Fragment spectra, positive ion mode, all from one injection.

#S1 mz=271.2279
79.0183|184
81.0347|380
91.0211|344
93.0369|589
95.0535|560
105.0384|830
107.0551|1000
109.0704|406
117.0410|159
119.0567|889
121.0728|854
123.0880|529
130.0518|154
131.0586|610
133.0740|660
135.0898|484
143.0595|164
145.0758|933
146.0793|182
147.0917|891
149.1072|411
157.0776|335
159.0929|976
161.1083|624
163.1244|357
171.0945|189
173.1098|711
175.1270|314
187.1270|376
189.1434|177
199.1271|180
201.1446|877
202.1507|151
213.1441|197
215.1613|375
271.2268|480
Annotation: No formula scored well. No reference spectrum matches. Elutes at 4.5 min.

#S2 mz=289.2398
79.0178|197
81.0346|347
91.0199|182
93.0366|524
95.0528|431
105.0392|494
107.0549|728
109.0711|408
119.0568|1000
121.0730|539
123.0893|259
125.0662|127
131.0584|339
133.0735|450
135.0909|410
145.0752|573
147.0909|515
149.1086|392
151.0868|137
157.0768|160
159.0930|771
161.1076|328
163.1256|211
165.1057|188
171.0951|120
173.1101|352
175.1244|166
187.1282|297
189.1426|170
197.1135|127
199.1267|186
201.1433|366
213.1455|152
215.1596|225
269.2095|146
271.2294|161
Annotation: Neutral losses: H2O to 271.2294. Small ions: 161.1076 C10H13N2+, 79.0178 C5H3O+. No formula scored well. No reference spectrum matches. Elutes at 4.5 min.

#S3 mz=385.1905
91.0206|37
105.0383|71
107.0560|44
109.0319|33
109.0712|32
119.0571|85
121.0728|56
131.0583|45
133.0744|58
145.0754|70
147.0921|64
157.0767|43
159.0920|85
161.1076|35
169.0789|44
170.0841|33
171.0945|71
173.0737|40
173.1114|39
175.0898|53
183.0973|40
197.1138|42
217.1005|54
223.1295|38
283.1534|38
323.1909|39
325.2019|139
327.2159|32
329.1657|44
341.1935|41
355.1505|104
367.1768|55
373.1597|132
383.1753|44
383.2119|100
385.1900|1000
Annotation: Small ions: 161.1076 C10H13N2+. No formula scored well. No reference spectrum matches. Elutes at 4.5 min.

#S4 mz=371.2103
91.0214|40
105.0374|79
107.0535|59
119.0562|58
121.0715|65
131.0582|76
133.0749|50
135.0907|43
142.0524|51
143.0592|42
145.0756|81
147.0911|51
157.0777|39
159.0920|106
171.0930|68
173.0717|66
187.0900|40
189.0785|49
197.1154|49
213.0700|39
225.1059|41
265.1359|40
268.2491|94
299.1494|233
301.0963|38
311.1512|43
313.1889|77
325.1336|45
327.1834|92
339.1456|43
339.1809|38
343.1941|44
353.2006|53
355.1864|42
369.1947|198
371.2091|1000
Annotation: Best ion formula, uncertain: C23H28N2NaO+. This scan alone may not settle the call. Elutes at 4.5 min.

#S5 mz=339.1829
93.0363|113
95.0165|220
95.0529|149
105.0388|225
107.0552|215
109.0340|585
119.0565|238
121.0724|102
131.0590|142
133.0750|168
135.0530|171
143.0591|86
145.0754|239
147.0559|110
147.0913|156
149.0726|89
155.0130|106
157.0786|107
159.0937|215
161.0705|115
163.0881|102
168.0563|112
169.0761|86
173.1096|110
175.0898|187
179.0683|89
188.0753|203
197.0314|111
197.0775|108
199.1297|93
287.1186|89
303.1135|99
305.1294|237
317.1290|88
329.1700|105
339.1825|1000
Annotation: No formula scored well. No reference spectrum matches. Elutes at 4.6 min.

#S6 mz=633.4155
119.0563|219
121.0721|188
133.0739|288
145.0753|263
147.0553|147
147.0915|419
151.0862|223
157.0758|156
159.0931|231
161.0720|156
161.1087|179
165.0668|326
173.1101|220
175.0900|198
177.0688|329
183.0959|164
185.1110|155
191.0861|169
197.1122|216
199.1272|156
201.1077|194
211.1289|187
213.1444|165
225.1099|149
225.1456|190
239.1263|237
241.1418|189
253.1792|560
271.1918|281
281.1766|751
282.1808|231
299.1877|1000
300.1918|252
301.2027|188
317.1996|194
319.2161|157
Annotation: Best ion formula, uncertain: C40H57O6+. Another ion of the same compound would help confirm this. Much of the strong signal is not assigned to this ion. Elutes at 4.6 min.

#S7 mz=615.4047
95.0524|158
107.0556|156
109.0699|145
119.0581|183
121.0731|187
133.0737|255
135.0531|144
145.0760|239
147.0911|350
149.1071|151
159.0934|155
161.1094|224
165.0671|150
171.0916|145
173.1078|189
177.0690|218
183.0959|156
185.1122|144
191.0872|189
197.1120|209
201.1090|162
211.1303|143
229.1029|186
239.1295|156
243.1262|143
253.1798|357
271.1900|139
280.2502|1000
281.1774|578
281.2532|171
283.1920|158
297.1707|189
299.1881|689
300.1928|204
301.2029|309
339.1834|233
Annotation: Small ions: 173.1078 C11H13N2+, 171.0916 C11H11N2+, 149.1071 C9H13N2+, 145.0760 C9H9N2+. No formula scored well. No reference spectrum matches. Elutes at 4.7 min.

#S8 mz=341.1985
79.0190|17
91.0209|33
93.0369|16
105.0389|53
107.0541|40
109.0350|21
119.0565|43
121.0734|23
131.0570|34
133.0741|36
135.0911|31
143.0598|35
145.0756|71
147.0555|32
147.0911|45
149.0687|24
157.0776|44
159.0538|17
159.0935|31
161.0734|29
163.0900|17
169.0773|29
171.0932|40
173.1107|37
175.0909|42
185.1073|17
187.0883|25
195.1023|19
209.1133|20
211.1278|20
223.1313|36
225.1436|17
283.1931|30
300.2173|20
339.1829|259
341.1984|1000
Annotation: Small ions: 145.0756 C9H9N2+, 143.0598 C9H7N2+, 135.0911 C8H11N2+. No formula scored well. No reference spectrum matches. Elutes at 4.7 min.

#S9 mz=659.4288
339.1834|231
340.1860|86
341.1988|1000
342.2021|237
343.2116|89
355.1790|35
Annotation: Best ion formula, uncertain: C40H60NaO6+. Another ion of the same compound would help confirm this. Elutes at 4.7 min.

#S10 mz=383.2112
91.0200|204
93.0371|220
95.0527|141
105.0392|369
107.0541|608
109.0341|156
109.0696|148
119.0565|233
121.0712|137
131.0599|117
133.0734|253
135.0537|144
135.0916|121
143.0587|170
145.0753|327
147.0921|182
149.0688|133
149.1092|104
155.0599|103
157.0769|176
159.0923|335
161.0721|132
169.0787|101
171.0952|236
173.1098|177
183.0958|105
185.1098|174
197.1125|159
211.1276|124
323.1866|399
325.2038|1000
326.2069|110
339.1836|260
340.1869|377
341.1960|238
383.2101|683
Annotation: Small ions: 135.0916 C8H11N2+, 131.0599 C8H7N2+. No formula scored well. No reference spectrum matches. Elutes at 4.8 min.

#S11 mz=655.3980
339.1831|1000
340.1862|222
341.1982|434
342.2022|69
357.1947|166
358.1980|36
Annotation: Best ion formula, uncertain: C40H56NaO6+. Elutes at 4.9 min.

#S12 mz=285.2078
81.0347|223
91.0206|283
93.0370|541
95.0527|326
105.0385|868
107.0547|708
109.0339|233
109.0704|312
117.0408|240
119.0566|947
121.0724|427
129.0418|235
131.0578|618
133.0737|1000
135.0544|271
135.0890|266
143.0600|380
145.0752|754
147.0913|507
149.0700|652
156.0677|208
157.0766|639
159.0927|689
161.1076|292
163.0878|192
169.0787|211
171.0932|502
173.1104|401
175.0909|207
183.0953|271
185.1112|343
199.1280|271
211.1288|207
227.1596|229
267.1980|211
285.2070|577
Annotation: Small ions: 161.1076 C10H13N2+, 157.0766 C10H9N2+, 143.0600 C9H7N2+. No formula scored well. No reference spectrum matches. Elutes at 4.9 min.

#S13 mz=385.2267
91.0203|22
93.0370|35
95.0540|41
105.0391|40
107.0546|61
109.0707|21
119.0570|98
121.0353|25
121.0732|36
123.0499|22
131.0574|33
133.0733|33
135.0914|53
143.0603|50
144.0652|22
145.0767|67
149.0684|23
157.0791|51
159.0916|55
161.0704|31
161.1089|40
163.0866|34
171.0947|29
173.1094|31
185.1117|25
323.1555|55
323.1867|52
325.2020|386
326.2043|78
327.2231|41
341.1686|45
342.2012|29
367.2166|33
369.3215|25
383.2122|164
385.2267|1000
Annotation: Small ions: 143.0603 C9H7N2+, 135.0914 C8H11N2+. No formula scored well. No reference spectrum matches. Elutes at 4.9 min.

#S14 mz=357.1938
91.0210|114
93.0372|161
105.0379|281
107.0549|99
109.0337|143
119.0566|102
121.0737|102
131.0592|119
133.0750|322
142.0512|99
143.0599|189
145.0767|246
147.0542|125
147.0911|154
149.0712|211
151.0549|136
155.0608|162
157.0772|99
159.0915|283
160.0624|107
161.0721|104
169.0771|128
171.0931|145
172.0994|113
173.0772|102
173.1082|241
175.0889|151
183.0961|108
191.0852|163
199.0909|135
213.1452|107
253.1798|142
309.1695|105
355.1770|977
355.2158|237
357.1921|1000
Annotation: Small ions: 155.0608 C10H7N2+, 143.0599 C9H7N2+. No formula scored well. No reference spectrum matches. Elutes at 4.9 min.

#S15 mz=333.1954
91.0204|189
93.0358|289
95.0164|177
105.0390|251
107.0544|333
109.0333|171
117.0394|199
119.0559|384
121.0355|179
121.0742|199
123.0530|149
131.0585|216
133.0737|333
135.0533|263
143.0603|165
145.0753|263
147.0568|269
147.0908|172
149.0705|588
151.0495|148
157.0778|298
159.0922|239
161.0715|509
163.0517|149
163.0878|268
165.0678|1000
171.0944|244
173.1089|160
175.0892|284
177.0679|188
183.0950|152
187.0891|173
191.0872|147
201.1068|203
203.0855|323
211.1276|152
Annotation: Small ions: 149.0705 C8H9N2O+, 143.0603 C9H7N2+. No formula scored well. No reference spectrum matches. Elutes at 4.9 min.

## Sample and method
Organism or sample type: Sarcophyton trocheliophorum
Instrument: maXis
Preparation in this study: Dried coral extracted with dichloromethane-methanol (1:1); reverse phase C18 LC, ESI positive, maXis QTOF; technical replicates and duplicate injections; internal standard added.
This injection: method: C18 reverse phase, ESI positive, maXis; latitude and longitude as deposited: 7.27 N, 134.53 E; material: soft coral crude extract; setting: Short Drop-Off; extract: dichloromethane-methanol (1:1)
Study: Sarcophyton coral samples from Palau
